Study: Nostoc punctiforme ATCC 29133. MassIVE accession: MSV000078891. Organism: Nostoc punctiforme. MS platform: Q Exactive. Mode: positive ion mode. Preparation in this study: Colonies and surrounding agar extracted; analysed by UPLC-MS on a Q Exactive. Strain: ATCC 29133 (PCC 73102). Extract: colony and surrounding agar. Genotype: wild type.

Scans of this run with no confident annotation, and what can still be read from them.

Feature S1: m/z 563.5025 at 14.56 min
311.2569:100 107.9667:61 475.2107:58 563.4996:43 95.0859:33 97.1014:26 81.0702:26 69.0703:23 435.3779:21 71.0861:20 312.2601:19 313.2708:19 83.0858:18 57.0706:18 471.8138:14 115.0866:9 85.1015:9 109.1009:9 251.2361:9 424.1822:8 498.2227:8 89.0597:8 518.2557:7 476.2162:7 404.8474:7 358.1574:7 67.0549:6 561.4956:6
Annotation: By mass alone: 115.0866 C5H11N2O+, 109.1009 C8H13+, 97.1014 C7H13+, 95.0859 C7H11+, 89.0597 C4H9O2+, 85.1015 C6H13+, 83.0858 C6H11+, 81.0702 C6H9+, 71.0861 C5H11+, 69.0703 C5H9+, 67.0549 C5H7+, 57.0706 C4H9+.

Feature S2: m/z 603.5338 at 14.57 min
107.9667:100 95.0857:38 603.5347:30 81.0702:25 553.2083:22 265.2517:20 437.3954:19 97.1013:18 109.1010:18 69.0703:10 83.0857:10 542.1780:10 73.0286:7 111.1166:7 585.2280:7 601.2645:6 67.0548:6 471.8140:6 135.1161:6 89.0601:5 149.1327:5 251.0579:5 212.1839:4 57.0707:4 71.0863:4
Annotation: By mass alone: 149.1327 C11H17+, 111.1166 C8H15+, 109.1010 C8H13+, 97.1013 C7H13+, 95.0857 C7H11+, 89.0601 C4H9O2+, 83.0857 C6H11+, 81.0702 C6H9+, 73.0286 C3H5O2+, 69.0703 C5H9+, 67.0548 C5H7+.

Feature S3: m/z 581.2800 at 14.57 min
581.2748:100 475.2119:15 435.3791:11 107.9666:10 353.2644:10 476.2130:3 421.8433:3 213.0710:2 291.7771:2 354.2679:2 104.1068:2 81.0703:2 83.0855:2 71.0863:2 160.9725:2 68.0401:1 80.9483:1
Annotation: By mass alone: 104.1068 C5H14NO+, 83.0855 C6H11+, 81.0703 C6H9+, 71.0863 C5H11+.

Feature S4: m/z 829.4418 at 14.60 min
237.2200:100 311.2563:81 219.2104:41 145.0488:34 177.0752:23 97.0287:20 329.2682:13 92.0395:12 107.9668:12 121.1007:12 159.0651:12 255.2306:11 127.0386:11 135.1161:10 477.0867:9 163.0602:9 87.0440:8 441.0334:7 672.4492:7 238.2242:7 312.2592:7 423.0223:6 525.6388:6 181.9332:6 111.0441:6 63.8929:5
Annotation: By mass alone: 97.0287 C5H5O2+, 87.0440 C4H7O2+.

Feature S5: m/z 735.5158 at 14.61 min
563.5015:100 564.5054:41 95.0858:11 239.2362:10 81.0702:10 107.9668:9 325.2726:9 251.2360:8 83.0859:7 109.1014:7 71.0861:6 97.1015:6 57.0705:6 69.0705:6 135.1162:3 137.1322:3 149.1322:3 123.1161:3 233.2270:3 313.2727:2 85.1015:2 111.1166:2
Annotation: By mass alone: 109.1014 C8H13+, 97.1015 C7H13+, 95.0858 C7H11+, 83.0859 C6H11+, 81.0702 C6H9+, 71.0861 C5H11+, 69.0705 C5H9+, 57.0705 C4H9+.

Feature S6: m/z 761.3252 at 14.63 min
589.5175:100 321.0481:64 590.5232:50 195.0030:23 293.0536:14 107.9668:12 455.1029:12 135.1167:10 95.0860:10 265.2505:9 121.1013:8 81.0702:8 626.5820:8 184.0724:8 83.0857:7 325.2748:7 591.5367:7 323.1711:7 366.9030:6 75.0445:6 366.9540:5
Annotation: By mass alone: 135.1167 C10H15+, 121.1013 C9H13+, 95.0860 C7H11+, 83.0857 C6H11+, 81.0702 C6H9+, 75.0445 C3H7O2+.

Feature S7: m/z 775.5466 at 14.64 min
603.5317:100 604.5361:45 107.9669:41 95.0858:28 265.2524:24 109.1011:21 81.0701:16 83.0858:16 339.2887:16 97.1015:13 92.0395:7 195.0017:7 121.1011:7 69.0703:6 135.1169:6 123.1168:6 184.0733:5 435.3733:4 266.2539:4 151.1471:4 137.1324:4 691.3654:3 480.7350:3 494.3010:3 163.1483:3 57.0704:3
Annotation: By mass alone: 135.1169 C10H15+, 123.1168 C9H15+, 121.1011 C9H13+, 109.1011 C8H13+, 97.1015 C7H13+, 95.0858 C7H11+, 83.0858 C6H11+, 81.0701 C6H9+, 69.0703 C5H9+.

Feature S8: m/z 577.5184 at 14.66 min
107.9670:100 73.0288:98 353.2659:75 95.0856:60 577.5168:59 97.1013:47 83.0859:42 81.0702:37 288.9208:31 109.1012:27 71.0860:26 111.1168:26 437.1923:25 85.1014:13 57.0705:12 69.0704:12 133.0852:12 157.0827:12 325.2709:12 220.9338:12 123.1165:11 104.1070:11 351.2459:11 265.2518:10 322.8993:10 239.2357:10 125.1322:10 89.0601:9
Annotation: By mass alone: 125.1322 C9H17+, 123.1165 C9H15+, 111.1168 C8H15+, 109.1012 C8H13+, 104.1070 C5H14NO+, 97.1013 C7H13+, 95.0856 C7H11+, 89.0601 C4H9O2+, 85.1014 C6H13+, 83.0859 C6H11+, 81.0702 C6H9+, 73.0288 C3H5O2+, 71.0860 C5H11+, 69.0704 C5H9+, 57.0705 C4H9+.

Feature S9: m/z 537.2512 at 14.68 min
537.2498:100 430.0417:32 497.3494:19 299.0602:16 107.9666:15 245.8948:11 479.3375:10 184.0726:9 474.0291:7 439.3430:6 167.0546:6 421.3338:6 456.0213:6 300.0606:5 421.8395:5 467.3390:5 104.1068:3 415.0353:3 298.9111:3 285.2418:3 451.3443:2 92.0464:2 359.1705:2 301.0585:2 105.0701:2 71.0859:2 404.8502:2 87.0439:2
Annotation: By mass alone: 105.0701 C8H9+, 104.1068 C5H14NO+, 87.0439 C4H7O2+, 71.0859 C5H11+.

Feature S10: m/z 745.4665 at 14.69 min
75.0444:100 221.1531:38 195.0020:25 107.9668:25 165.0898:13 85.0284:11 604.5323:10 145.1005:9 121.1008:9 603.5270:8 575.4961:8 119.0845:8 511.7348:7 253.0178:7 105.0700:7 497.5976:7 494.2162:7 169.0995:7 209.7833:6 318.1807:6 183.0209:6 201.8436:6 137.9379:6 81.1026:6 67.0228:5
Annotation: By mass alone: 121.1008 C9H13+, 105.0700 C8H9+, 85.0284 C4H5O2+, 75.0444 C3H7O2+.

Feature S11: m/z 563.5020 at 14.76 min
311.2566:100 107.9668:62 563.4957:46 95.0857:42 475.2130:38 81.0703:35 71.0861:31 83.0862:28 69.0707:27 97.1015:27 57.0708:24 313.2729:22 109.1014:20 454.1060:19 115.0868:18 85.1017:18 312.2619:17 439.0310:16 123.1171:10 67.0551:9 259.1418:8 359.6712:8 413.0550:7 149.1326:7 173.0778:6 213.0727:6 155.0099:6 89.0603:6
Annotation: By mass alone: 149.1326 C11H17+, 123.1171 C9H15+, 115.0868 C5H11N2O+, 109.1014 C8H13+, 97.1015 C7H13+, 95.0857 C7H11+, 89.0603 C4H9O2+, 85.1017 C6H13+, 83.0862 C6H11+, 81.0703 C6H9+, 71.0861 C5H11+, 69.0707 C5H9+, 67.0551 C5H7+.

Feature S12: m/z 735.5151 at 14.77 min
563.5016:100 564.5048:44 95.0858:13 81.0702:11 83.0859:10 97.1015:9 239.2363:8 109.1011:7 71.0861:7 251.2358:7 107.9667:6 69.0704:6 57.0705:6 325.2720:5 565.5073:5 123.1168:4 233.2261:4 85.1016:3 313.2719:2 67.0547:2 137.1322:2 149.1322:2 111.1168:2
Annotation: By mass alone: 109.1011 C8H13+, 97.1015 C7H13+, 95.0858 C7H11+, 83.0859 C6H11+, 81.0702 C6H9+, 71.0861 C5H11+, 69.0704 C5H9+, 57.0705 C4H9+.

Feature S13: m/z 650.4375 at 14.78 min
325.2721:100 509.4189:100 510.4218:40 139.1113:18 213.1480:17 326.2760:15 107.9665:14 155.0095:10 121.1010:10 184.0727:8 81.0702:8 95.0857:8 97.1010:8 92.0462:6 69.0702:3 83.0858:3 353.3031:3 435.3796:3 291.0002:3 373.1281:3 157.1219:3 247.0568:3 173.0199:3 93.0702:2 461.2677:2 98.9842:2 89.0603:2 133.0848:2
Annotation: By mass alone: 121.1010 C9H13+, 97.1010 C7H13+, 95.0857 C7H11+, 81.0702 C6H9+.

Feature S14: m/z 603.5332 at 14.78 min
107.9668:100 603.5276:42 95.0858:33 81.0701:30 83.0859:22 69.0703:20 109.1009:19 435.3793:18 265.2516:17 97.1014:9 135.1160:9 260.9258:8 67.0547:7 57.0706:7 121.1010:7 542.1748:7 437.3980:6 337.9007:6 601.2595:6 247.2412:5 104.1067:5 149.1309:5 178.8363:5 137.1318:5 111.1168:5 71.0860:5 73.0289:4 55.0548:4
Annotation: By mass alone: 121.1010 C9H13+, 109.1009 C8H13+, 104.1067 C5H14NO+, 97.1014 C7H13+, 95.0858 C7H11+, 83.0859 C6H11+, 81.0701 C6H9+, 69.0703 C5H9+, 67.0547 C5H7+, 57.0706 C4H9+.

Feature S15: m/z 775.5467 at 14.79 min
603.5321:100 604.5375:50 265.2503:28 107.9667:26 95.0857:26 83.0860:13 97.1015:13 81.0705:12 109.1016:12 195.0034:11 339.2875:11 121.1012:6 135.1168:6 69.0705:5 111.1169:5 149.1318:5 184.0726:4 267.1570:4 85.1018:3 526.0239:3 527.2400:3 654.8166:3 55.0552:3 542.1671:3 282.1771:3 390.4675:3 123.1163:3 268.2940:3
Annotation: By mass alone: 135.1168 C10H15+, 121.1012 C9H13+, 109.1016 C8H13+, 97.1015 C7H13+, 95.0857 C7H11+, 83.0860 C6H11+, 81.0705 C6H9+, 69.0705 C5H9+.

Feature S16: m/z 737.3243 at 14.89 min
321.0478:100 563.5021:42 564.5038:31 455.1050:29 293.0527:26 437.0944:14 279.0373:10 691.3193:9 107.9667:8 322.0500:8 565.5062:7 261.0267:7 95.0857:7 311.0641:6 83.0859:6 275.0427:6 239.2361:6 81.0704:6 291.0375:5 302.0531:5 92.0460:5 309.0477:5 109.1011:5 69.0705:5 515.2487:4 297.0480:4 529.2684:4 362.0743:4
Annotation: By mass alone: 109.1011 C8H13+, 95.0857 C7H11+, 83.0859 C6H11+, 81.0704 C6H9+.

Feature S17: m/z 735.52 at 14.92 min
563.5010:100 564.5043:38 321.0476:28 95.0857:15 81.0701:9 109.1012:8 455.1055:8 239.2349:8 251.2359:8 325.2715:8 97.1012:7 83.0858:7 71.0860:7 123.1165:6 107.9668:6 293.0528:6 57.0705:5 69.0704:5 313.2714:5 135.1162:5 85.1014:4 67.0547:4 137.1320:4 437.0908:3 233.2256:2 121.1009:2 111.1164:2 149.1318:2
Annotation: By mass alone: 123.1165 C9H15+, 109.1012 C8H13+, 97.1012 C7H13+, 95.0857 C7H11+, 83.0858 C6H11+, 81.0701 C6H9+, 71.0860 C5H11+, 69.0704 C5H9+, 57.0705 C4H9+.

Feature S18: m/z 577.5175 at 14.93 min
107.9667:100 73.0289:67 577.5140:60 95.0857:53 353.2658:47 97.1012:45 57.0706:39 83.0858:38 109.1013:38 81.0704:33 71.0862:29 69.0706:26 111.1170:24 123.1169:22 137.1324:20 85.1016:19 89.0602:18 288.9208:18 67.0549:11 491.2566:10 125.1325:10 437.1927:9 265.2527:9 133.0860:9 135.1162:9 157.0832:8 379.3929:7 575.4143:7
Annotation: By mass alone: 137.1324 C10H17+, 125.1325 C9H17+, 123.1169 C9H15+, 111.1170 C8H15+, 109.1013 C8H13+, 97.1012 C7H13+, 95.0857 C7H11+, 89.0602 C4H9O2+, 85.1016 C6H13+, 83.0858 C6H11+, 81.0704 C6H9+, 73.0289 C3H5O2+, 71.0862 C5H11+, 69.0706 C5H9+, 67.0549 C5H7+, 57.0706 C4H9+.

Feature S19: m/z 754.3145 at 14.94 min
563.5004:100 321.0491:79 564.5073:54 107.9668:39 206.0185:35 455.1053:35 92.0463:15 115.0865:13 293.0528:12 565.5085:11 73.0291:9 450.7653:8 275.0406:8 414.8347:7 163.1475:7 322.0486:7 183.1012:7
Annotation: By mass alone: 115.0865 C5H11N2O+, 73.0291 C3H5O2+.
